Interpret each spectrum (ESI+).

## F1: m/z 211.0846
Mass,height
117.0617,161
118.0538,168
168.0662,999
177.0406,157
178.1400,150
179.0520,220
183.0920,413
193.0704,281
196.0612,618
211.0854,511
Ion C13H11N2O+, likely [M+H]+ of C13H10N2O; structure open. Much of the strong signal is not assigned to this ion. Observed at 62 s.

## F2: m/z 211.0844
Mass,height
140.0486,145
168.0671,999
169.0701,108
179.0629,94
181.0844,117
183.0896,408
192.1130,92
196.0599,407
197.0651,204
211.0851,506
The ion is C13H11N2O+. A better scan would help confirm this. Observed at 93 s.

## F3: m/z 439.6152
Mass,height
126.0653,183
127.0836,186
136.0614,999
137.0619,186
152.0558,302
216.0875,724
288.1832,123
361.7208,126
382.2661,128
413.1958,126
No formula scored well. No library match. Observed at 159 s.

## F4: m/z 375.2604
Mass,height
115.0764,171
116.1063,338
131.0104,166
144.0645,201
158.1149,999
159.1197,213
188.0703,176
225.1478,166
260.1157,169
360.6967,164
Low-mass fragments fit 144.0645 C6H10NO3+. No formula scored well. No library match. Observed at 254 s.

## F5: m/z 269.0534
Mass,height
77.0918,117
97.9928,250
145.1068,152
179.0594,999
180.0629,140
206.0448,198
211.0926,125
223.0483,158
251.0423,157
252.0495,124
Ion C14H9N2O4+, likely [M+H]+ of C14H8N2O4; structure open. Observed at 271 s.

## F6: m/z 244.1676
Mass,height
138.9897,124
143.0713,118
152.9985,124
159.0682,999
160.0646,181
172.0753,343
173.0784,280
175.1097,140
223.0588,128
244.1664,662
Candidate ion formulas, none certain: C16H22NO+ 0.12. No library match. Observed at 284 s.

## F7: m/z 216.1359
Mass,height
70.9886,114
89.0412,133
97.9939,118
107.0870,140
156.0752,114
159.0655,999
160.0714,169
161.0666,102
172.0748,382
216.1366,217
Ion formula probably C14H18NO+. Much of the strong signal is not assigned to this ion. Observed at 288 s.

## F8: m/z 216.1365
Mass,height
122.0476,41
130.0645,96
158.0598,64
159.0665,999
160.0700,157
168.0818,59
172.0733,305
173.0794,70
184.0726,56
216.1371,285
Ion C14H18NO+, likely [M+H]+ of C14H17NO; structure open. A better scan would help confirm this. (p = 0.89). Observed at 289 s.
Candidates for C14H17NO [M+H]+, with the chance of each: Pseudane V, CCCCCc1cc(=O)c2ccccc2[nH]1: 0.28; 2-isopentylquinoline-4-one, CC(C)CCc1cc(=O)c2ccccc2[nH]1: 0.04; none of these: 0.68
Assigned peaks: 216.1371: C14H18NO+ precursor; 159.0665: C10H9NO+•; 158.0598: C10H8NO+; 130.0645: C9H8N+

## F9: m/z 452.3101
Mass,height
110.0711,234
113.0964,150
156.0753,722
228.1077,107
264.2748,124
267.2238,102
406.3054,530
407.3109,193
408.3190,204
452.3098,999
Ion C24H42N3O5+, likely [M+H]+ of C24H41N3O5; structure open. (p = 0.72). Observed at 301 s.
Candidates for C24H41N3O5 [M+H]+, with the chance of each: O=C(O)CCCCCCCCCCCCCCCCC(=O)NC(Cc1cnc[nH]1)C(=O)O (in silico): 0.11; none of these: 0.89
Assigned peaks: 452.3098: C24H42N3O5+ precursor; 408.3190: C23H42N3O3+; 406.3054: C23H40N3O3+; 156.0753: C6H10N3O2+; 113.0964: C7H13O+; 110.0711: C5H8N3+

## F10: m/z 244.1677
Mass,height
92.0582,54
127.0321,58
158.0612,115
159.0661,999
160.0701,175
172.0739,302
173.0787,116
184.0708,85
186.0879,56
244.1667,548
Ion C16H22NO+, likely [M+H]+ of C16H21NO; structure open. A better scan would help confirm this. (p = 0.75). Observed at 302 s.
Assigned peaks: 244.1667: C16H22NO+ precursor; 172.0739: C11H10NO+; 159.0661: C10H9NO+•

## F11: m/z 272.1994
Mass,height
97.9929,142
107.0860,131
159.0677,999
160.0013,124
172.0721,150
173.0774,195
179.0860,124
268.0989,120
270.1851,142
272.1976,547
Ion C18H26NO+, likely [M+H]+ of C18H25NO; structure open. Observed at 309 s.

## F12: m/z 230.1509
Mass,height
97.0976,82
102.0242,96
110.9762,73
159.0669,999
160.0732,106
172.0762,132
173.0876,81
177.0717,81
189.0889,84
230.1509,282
Ion C15H20NO+, likely [M+H]+ of C15H19NO; structure open. Class: Quinolines and derivatives. A better scan would help confirm this. (p = 0.91). Observed at 310 s.
Candidates for C15H19NO [M+H]+, with the chance of each: 2-hexyl-1H-quinolin-4-one, CCCCCCc1cc(=O)c2ccccc2[nH]1 (in silico): 0.17; 2-(2,3-dimethylbutyl)quinoline-4-one, CC(C)C(C)Cc1cc(=O)c2ccccc2[nH]1: 0.06; none of these: 0.77
Assigned peaks: 230.1509: C15H20NO+ precursor; 172.0762: C11H10NO+; 159.0669: C10H9NO+•

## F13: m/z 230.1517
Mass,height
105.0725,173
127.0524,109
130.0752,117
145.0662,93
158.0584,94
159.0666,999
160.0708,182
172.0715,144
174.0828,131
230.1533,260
Ion C15H20NO+, likely [M+H]+ of C15H19NO; structure open. Class: Quinolines and derivatives. (p = 0.86). Observed at 312 s.
Candidates for C15H19NO [M+H]+, with the chance of each: 2-hexyl-1H-quinolin-4-one, CCCCCCc1cc(=O)c2ccccc2[nH]1 (in silico): 0.13; 2-(2,3-dimethylbutyl)quinoline-4-one, CC(C)C(C)Cc1cc(=O)c2ccccc2[nH]1: 0.04; none of these: 0.83
Assigned peaks: 230.1533: C15H20NO+ precursor; 159.0666: C10H9NO+•; 158.0584: C10H8NO+

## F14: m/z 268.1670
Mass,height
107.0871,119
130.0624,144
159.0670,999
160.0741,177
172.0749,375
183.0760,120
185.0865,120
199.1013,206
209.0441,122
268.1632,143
Ion C18H22NO+, likely [M+H]+ of C18H21NO; structure open. Class: Quinolines and derivatives. (p = 0.80). Observed at 322 s.
Candidates for C18H21NO [M+H]+, with the chance of each: CCCCC=C1CC1c1[nH]c2ccccc2c(=O)c1C: 0.11; CCCC(C)=C1CC1c1[nH]c2ccccc2c(=O)c1C: 0.11; 2-nona-3,6-dienyl-1H-quinolin-4-one, CCC=CCC=CCCc1cc(=O)c2ccccc2[nH]1: 0.07; none of these: 0.71
Assigned peaks: 172.0749: C11H10NO+; 160.0741: C10H10NO+; 159.0670: C10H9NO+•

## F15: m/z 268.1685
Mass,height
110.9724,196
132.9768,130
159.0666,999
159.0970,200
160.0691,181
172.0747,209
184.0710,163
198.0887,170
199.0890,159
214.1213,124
Ion C18H22NO+, likely [M+H]+ of C18H21NO; structure open. Much of the strong signal is not assigned to this ion. Observed at 329 s.

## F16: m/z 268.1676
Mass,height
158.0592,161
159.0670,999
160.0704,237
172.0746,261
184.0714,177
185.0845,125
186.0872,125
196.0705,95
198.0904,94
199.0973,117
Ion C18H22NO+, likely [M+H]+ of C18H21NO; structure open. (p = 0.88). Observed at 335 s.
Candidates for C18H21NO [M+H]+, with the chance of each: 2-nona-3,6-dienyl-1H-quinolin-4-one, CCC=CCC=CCCc1cc(=O)c2ccccc2[nH]1: 0.30; none of these: 0.70
Assigned peaks: 199.0973: C13H13NO+•; 198.0904: C13H12NO+; 172.0746: C11H10NO+; 159.0670: C10H9NO+•; 158.0592: C10H8NO+

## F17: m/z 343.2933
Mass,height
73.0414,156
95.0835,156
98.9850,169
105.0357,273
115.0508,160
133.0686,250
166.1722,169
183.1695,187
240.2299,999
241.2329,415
Ion formula probably C19H39N2O3+. Much of the strong signal is not assigned to this ion. Observed at 337 s.

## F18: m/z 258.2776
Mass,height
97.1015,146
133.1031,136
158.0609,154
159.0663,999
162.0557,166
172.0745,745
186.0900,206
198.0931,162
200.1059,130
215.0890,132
Ion formula probably C16H36NO+. Much of the strong signal is not assigned to this ion. Observed at 345 s.

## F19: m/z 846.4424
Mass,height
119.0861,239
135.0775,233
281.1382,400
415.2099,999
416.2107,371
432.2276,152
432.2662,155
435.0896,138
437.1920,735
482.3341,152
Ion formula probably C48H64NO12+. This ion alone may not settle the call. (p = 0.60). Observed at 367 s.
Assigned peaks: 482.3341: C31H46O4+•; 437.1920: C26H29O6+; 435.0896: C20H19O11+; 432.2662: C32H34N+; 415.2099: C24H31O6+; 281.1382: C15H21O5+; 119.0861: C9H11+

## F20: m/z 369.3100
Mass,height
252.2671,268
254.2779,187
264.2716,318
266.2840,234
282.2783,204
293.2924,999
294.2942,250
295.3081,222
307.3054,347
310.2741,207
No formula scored well. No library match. Observed at 394 s.

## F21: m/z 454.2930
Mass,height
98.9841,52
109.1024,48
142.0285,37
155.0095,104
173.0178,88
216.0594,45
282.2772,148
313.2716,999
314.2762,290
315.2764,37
Probably LPE 16:0, C21H44NO7P, as [M+H]+. (p = 0.80). Observed at 397 s.
Assigned peaks: 313.2716: C19H37O3+; 282.2772: C18H36NO+; 155.0095: C3H8O5P+; 98.9841: H4O4P+

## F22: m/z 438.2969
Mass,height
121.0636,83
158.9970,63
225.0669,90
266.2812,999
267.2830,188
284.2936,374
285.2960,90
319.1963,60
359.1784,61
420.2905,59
The ion is C21H45NO6P+. Observed at 407 s.

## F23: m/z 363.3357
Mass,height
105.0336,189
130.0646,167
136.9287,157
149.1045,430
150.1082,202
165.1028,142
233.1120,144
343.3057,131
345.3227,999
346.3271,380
Low-mass fragments fit 130.0646 C9H8N+. No formula scored well. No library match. Observed at 410 s.

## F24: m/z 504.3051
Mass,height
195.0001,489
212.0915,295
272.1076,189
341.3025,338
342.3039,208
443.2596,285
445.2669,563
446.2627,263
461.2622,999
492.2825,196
Tentatively the lipid LPE 18:0 (C23H48NO7P, [M+Na]+). A better scan would help confirm this. (p = 0.59). Observed at 413 s.
Assigned peaks: 461.2622: C21H43NaO7P+; 341.3025: C21H41O3+; 212.0915: C10H14NO4+

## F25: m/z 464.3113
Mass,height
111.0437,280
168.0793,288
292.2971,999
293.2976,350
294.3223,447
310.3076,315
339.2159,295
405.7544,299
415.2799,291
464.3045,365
Ion formula probably C23H47NO6P+. A better scan would help confirm this. Observed at 416 s.

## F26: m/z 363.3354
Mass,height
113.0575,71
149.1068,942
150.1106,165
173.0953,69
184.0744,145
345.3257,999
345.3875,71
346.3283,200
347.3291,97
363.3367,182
Ion formula probably C23H43N2O+. (p = 0.81). Observed at 422 s.
Assigned peaks: 363.3367: C23H43N2O+ precursor; 345.3257: C23H41N2+; 173.0953: C12H13O+; 149.1068: C9H13N2+

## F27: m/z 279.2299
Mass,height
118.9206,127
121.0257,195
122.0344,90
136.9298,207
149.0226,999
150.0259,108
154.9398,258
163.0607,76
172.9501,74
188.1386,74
Ion formula probably C18H31O2+. A better scan would help confirm this. Much of the strong signal is not assigned to this ion. Observed at 433 s.

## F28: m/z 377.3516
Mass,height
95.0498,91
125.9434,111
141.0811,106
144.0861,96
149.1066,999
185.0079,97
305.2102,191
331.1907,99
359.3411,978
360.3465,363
Ion formula probably C24H45N2O+. A better scan would help confirm this. (p = 0.82). Observed at 443 s.
Assigned peaks: 359.3411: C24H43N2+; 149.1066: C9H13N2+; 95.0498: C6H7O+

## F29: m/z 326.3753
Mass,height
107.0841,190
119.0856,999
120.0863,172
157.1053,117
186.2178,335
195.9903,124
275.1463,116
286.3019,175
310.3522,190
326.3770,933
Ion formula probably C22H48N+. Observed at 450 s.

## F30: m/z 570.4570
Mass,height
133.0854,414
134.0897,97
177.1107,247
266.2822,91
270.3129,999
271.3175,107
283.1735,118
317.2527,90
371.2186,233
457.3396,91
Ion formula probably C29H64NO9+. A better scan would help confirm this. (p = 0.56). Observed at 451 s.
Assigned peaks: 283.1735: C12H27O7+; 270.3129: C18H40N+; 266.2822: C18H36N+; 177.1107: C8H17O4+; 133.0854: C6H13O3+

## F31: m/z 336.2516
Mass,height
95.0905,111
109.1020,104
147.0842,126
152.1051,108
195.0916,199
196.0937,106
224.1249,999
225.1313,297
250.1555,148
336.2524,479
The ion is C20H34NO3+. Much of the strong signal is not assigned to this ion. Observed at 465 s.

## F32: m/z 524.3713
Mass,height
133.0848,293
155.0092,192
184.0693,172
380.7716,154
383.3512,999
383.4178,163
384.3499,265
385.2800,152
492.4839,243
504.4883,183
Ion formula probably C26H55NO7P+. A better scan would help confirm this. Observed at 476 s.

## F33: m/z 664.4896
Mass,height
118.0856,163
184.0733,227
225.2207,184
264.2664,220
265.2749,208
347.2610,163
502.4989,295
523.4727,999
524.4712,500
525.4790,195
Ion formula probably C35H71NO8P+. Class: Glycerophospholipids. (p = 0.65). Observed at 497 s.
Assigned peaks: 523.4727: C33H63O4+; 502.4989: C34H64NO+; 347.2610: C25H33N+•; 264.2664: C18H34N+; 225.2207: C15H29O+; 184.0733: C5H15NO4P+; 118.0856: C5H12NO2+

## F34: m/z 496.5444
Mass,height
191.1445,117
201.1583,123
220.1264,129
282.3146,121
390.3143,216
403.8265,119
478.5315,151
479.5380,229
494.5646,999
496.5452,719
No formula scored well. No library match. Observed at 523 s.

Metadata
Source: Homo sapiens
Acquired on: maXis
Treatment: culture in medium at set pH
Clinical group: cystic fibrosis
Material: cystic fibrosis sputum
Dose: pH 7.5
Dataset: WinCF pH Experiment Dec 2015
Accession: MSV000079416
